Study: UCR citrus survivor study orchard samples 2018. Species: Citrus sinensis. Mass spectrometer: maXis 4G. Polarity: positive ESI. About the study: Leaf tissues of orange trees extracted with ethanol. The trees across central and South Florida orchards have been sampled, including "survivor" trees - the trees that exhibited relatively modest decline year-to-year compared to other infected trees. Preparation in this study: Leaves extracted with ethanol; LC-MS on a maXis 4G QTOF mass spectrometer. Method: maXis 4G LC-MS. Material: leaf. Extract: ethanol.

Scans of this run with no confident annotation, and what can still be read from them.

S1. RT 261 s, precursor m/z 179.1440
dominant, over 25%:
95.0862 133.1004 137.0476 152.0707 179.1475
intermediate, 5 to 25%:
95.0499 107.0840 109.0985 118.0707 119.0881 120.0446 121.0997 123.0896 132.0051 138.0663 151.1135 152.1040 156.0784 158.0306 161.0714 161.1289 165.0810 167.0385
Mass differences fit C2H4 to 151.1135. Small ions: 95.0862 C7H11+. No formula scored well. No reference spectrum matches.

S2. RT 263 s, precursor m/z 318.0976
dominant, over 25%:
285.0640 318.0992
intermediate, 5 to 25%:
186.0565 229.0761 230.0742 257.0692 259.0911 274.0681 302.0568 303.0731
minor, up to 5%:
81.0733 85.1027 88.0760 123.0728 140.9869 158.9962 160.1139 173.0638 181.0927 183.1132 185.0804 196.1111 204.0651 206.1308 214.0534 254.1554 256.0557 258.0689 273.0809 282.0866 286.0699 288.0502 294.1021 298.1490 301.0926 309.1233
Likely formula C16H15NO6 ([M+H]+, ion C16H16NO6+). Likely class: Quinolines and derivatives. Confidence 0.87.
Ranked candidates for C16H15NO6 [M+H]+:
- 7% COc1ccc2c(=O)c3c(O)cc(OC)c(O)c3n(C)c2c1O
- 6% buxifoliadine-H, COc1c(O)ccc2c(=O)c3c(O)cc(O)c(OC)c3n(C)c12
- 4% COc1c(O)c(OC)c2c(=O)c3ccccc3n(C)c2c1OO
- 4% 1,3,6-trihydroxy-2,5-dimethoxy-10-methylacridin-9-one, COc1c(O)cc2c(c1O)c(=O)c1ccc(O)c(OC)c1n2C
- 79% not listed
Annotated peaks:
- m/z 88.0760 C4H10NO+
- m/z 204.0651 C11H10NO3+
- m/z 257.0692 C14H11NO4+•
- m/z 285.0640 C15H11NO5+•
- m/z 288.0502 C14H10NO6+
- m/z 303.0731 C15H13NO6+•
- m/z 318.0992 C16H16NO6+ (precursor)

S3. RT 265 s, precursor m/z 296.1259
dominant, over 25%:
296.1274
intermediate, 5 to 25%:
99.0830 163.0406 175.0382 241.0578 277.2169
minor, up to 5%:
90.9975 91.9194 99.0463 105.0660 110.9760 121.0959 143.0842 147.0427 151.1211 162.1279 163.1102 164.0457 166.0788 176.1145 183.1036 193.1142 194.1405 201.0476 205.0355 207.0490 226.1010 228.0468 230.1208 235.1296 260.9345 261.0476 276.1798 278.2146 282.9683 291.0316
The ion is C16H19NNaO3+. Another ion of the same compound would help confirm this.
